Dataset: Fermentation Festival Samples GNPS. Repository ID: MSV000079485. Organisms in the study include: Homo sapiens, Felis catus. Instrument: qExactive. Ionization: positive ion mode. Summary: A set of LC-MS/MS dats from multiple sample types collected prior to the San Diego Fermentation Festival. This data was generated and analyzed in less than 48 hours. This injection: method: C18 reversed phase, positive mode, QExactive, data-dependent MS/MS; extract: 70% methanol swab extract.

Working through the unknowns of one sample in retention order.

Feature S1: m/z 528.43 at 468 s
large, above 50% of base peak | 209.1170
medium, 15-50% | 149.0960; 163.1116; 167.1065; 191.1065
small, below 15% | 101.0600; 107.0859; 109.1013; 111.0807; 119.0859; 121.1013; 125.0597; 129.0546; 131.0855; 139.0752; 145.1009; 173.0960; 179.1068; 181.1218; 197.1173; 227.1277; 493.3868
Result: By mass alone: 163.1116 C11H15O+, 149.0960 C10H13O+, 101.0600 C5H9O2+. No confident formula. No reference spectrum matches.

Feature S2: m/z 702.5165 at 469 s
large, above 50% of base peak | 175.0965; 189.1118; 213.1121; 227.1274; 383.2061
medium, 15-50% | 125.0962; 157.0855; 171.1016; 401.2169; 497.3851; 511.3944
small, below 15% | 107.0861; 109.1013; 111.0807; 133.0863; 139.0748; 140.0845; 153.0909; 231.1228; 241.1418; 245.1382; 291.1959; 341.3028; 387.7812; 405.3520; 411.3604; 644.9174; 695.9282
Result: By mass alone: 171.1016 C9H15O3+, 157.0855 C8H13O3+, 125.0962 C8H13O+. No confident formula. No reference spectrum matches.

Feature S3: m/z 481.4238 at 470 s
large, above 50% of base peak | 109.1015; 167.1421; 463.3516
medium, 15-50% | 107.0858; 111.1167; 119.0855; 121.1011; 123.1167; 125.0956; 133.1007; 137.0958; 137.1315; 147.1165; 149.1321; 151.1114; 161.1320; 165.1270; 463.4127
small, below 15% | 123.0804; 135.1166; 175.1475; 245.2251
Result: By mass alone: 147.1165 C11H15+, 121.1011 C9H13+, 109.1015 C8H13+. No confident formula. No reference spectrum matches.

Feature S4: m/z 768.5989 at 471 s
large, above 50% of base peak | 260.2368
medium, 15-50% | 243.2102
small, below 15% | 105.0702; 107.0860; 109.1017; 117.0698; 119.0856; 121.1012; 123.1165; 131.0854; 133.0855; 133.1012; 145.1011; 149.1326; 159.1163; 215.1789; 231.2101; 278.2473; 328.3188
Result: By mass alone: 159.1163 C12H15+, 131.0854 C10H11+, 109.1017 C8H13+. No confident formula. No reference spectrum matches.

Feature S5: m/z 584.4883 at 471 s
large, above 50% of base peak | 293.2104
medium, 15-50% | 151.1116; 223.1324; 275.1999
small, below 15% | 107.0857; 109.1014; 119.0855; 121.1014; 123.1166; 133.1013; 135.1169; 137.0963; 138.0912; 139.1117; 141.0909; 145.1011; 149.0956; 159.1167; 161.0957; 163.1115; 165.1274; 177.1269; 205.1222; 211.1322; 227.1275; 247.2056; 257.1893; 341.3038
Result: By mass alone: 163.1115 C11H15O+, 151.1116 C10H15O+. No confident formula. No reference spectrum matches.

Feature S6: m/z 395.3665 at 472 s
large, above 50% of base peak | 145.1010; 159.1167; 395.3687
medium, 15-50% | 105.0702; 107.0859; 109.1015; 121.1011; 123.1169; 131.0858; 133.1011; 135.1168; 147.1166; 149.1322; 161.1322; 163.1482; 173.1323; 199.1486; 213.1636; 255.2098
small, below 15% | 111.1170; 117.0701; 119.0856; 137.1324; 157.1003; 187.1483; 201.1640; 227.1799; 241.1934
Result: By mass alone: 159.1167 C12H15+, 147.1166 C11H15+, 145.1010 C11H13+. No confident formula. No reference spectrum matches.

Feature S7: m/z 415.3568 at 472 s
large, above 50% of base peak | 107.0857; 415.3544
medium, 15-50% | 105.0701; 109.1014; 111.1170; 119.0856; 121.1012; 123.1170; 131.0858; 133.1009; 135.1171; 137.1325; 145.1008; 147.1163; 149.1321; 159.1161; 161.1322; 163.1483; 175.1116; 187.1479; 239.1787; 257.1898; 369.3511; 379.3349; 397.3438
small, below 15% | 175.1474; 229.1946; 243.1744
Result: By mass alone: 135.1171 C10H15+, 109.1014 C8H13+, 107.0857 C8H11+. No confident formula. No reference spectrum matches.

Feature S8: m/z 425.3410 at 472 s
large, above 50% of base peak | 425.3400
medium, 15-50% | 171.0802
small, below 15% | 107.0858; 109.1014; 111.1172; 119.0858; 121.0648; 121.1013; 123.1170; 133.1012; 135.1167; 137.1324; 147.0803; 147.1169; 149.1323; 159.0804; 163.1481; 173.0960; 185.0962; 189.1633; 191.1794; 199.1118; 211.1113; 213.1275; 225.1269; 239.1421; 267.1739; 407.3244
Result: By mass alone: 135.1167 C10H15+, 121.0648 C8H9O+, 109.1014 C8H13+. No confident formula. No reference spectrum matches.

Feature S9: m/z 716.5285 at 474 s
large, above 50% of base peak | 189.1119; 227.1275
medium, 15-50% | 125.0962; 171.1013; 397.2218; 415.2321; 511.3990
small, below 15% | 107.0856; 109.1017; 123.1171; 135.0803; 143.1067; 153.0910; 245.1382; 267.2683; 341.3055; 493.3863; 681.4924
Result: By mass alone: 171.1013 C9H15O3+, 125.0962 C8H13O+, 107.0856 C8H11+. No confident formula. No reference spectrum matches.

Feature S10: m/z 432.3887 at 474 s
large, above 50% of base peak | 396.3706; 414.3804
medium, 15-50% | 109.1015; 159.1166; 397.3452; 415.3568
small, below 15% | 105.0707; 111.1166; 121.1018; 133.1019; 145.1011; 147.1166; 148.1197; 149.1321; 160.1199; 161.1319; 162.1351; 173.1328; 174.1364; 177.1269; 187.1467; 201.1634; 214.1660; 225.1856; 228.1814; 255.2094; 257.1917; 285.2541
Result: By mass alone: 159.1166 C12H15+, 147.1166 C11H15+, 109.1015 C8H13+. No confident formula. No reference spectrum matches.

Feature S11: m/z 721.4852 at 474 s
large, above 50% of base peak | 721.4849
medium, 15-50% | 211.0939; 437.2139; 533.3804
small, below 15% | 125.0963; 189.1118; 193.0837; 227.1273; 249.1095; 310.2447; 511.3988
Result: By mass alone: 125.0963 C8H13O+. No confident formula. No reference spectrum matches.

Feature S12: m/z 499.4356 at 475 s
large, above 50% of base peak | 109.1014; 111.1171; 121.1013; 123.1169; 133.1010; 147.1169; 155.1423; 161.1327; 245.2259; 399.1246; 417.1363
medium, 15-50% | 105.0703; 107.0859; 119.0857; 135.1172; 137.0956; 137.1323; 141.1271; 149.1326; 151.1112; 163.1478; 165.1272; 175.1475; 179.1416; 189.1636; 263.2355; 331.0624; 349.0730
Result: By mass alone: 161.1327 C12H17+, 133.1010 C10H13+, 109.1014 C8H13+. No confident formula. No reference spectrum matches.

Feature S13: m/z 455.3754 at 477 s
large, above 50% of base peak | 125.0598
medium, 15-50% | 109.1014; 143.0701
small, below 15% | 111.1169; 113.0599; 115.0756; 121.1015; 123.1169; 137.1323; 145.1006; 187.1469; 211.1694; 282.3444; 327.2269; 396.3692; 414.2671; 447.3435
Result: By mass alone: 143.0701 C7H11O3+, 125.0598 C7H9O2+, 109.1014 C8H13+. No confident formula. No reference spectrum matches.

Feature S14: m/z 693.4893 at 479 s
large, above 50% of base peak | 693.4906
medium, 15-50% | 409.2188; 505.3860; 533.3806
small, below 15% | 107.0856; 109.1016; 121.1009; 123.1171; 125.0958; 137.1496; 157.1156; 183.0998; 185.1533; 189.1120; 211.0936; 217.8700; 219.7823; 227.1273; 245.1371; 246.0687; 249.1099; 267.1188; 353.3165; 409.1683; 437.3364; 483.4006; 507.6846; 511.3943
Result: By mass alone: 125.0958 C8H13O+. No confident formula. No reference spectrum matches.

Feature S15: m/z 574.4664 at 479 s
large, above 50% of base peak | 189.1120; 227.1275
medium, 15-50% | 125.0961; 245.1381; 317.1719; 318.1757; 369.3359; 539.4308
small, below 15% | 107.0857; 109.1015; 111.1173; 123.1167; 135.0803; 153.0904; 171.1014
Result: By mass alone: 171.1014 C9H15O3+, 125.0961 C8H13O+, 107.0857 C8H11+. No confident formula. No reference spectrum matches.
